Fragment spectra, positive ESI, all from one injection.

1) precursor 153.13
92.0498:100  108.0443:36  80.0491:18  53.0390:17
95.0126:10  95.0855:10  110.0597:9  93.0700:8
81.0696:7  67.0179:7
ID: Unassigned. Retention time: 5.5 min.

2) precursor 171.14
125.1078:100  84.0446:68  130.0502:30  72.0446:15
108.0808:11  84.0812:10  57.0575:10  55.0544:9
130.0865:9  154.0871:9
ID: Low-mass fragments fit 55.0544 C4H7+. Retention time: 5.0 min.

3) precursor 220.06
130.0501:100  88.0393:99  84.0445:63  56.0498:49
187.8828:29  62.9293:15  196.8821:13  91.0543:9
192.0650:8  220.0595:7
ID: Low-mass fragments fit 130.0501 C5H8NO3+, 91.0543 C7H7+, 88.0393 C3H6NO2+, 84.0445 C4H6NO+, 56.0498 C3H6N+. Retention time: 5.4 min.

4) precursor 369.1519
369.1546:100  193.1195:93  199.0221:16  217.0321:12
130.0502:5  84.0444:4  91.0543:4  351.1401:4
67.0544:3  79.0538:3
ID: Low-mass fragments fit 130.0502 C5H8NO3+. Retention time: 5.3 min.

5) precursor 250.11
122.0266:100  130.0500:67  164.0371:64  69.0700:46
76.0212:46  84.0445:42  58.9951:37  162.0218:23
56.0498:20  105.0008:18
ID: Low-mass fragments fit 130.0500 C5H8NO3+, 84.0445 C4H6NO+, 69.0700 C5H9+, 56.0498 C3H6N+. Retention time: 5.2 min.

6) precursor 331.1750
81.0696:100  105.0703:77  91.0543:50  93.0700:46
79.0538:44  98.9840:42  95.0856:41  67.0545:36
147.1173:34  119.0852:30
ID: Low-mass fragments fit 147.1173 C11H15+, 119.0852 C9H11+, 105.0703 C8H9+, 95.0856 C7H11+, 93.0700 C7H9+, 91.0543 C7H7+, 81.0696 C6H9+, 79.0538 C6H7+, 67.0545 C5H7+. Retention time: 4.9 min.

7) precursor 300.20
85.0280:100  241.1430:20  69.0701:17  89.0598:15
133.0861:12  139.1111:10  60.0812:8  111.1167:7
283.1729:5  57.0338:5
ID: Low-mass fragments fit 111.1167 C8H15+, 89.0598 C4H9O2+, 85.0280 C4H5O2+, 69.0701 C5H9+, 60.0812 C3H10N+. Retention time: 5.1 min.

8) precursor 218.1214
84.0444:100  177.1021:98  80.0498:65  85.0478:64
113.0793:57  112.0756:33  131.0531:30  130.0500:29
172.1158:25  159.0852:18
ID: Ion formula C9H17N2O4+; adduct and structure open. What was isolated is the M+1 isotope of that ion. Retention time: 5.4 min.

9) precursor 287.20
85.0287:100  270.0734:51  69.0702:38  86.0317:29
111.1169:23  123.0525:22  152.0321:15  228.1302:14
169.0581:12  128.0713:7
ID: Low-mass fragments fit 111.1169 C8H15+, 85.0287 C4H5O2+, 69.0702 C5H9+. Retention time: 5.3 min.

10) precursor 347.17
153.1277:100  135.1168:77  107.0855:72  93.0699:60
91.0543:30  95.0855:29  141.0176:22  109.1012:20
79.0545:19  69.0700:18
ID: Low-mass fragments fit 153.1277 C10H17O+, 135.1168 C10H15+, 109.1012 C8H13+, 107.0855 C8H11+, 95.0855 C7H11+, 93.0699 C7H9+, 91.0543 C7H7+, 79.0545 C6H7+, 69.0700 C5H9+. Retention time: 5.0 min.

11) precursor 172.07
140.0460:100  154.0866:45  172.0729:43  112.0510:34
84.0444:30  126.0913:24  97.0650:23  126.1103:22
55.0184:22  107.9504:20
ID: Low-mass fragments fit 84.0444 C4H6NO+. Retention time: 5.0 min.

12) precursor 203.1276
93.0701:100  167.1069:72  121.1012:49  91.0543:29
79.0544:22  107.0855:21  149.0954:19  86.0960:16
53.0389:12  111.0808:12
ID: Low-mass fragments fit 111.0808 C7H11O+, 86.0960 C5H12N+, 53.0389 C4H5+. Retention time: 5.4 min.

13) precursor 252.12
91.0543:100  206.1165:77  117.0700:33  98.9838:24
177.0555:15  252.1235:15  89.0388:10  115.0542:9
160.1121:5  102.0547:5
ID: Not annotated. Retention time: 5.0 min.

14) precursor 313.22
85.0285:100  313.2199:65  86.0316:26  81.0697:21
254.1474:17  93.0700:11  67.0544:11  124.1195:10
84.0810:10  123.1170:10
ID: Low-mass fragments fit 123.1170 C9H15+, 93.0700 C7H9+, 85.0285 C4H5O2+, 84.0810 C5H10N+, 81.0697 C6H9+, 67.0544 C5H7+. Retention time: 5.3 min.

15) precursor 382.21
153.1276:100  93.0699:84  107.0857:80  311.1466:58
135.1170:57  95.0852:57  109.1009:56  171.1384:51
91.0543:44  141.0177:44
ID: Low-mass fragments fit 171.1384 C10H19O2+, 153.1276 C10H17O+, 135.1170 C10H15+, 109.1009 C8H13+, 107.0857 C8H11+, 95.0852 C7H11+, 93.0699 C7H9+, 91.0543 C7H7+. Retention time: 5.3 min.

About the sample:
Species: Homo sapiens
Acquired on: Q Exactive
This injection: material: urine; extract: chloroform/methanol/water (1:3:1); method: pHILIC, Q Exactive, positive mode MS/MS; smoking: Smoker; clinical group: resistant hypertension patients
Study: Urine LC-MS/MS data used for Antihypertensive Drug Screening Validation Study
